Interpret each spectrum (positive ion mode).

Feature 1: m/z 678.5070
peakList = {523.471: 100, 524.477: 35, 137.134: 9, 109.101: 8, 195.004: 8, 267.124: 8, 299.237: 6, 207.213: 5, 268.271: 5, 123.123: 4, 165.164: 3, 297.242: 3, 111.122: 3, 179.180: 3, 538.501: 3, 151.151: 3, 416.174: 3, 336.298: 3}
Best ion formula, uncertain: C36H73NO8P+. Class: Glycerophospholipids. Confidence 0.78. Retention time: 448 s.
Peak formulas, by exact mass: 523.471 = C33H63O4+ (C3H10NO4P lost); 299.237 = C21H31O+; 267.124 = C14H19O5+; 207.213 = C15H27+; 137.134 = C10H17+; 109.101 = C8H13+

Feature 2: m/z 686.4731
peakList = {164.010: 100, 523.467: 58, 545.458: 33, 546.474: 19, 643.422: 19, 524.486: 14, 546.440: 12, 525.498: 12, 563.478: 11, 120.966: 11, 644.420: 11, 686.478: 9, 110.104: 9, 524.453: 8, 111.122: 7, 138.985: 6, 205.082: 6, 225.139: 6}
Probably PE 30:0, C35H70NO8P, as [M+Na]+. Confidence 0.75. Retention time: 450 s.
Peak formulas, by exact mass: 686.478 = precursor; 563.478 = C32H68O5P+ (C3H2NNaO3 lost); 545.458 = C33H62NaO4+ (C2H8NO4P lost)

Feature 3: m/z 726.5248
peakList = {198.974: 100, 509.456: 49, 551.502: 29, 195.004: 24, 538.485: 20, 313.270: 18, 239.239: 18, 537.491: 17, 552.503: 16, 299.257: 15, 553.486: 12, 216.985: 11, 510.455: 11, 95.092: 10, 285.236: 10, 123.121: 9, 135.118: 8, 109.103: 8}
Best ion formula, uncertain: C37H77NO10P+. This ion alone may not settle the call. Confidence 0.69. Retention time: 526 s.
Peak formulas, by exact mass: 553.486 = C34H65O5+ (C3H12NO5P lost); 552.503 = C34H66NO4+ (C3H11O6P lost); 551.502 = C35H67O4+ (C2H10NO6P lost); 538.485 = C33H64NO4+ (C4H13O6P lost); 537.491 = C34H65O4+ (C3H12NO6P lost); 510.455 = C31H60NO4+; 509.456 = C32H61O4+; 299.257 = C18H35O3+; 239.239 = C16H31O+; 135.118 = C10H15+

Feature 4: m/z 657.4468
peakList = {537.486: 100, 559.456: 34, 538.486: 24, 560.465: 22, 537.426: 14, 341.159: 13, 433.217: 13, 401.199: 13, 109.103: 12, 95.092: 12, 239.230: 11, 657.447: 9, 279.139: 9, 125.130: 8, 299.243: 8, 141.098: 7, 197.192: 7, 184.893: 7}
Tentatively the lipid PA 31:0 (C34H67O8P, [M+Na]+). Retention time: 554 s.

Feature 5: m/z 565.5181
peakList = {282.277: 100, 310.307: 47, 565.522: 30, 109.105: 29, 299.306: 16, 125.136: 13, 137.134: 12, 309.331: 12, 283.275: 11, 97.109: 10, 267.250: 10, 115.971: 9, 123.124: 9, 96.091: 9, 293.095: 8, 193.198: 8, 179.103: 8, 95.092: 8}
Best ion formula, uncertain: C36H69O4+. This ion alone may not settle the call. Much of the strong signal is not assigned to this ion. Retention time: 577 s.

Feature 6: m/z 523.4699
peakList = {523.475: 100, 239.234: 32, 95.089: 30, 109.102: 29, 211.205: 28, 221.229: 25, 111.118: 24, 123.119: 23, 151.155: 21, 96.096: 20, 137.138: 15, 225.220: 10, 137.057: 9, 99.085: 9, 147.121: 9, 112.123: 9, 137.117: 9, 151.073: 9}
Small ions: 111.118 C8H15+, 109.102 C8H13+. Retention time: 588 s.

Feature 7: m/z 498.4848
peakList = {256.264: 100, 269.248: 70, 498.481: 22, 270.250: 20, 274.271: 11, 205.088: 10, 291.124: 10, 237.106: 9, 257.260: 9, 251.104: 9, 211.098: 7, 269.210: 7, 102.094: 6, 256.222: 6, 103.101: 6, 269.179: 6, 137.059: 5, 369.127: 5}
Candidate ion formulas, none certain: C31H64NO3+, score 0.35. Retention time: 698 s.

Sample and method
Species: Bacillus subtilis
MS platform: maXis
Strain: EA-CB0015
Genotype: morphotype S
Study: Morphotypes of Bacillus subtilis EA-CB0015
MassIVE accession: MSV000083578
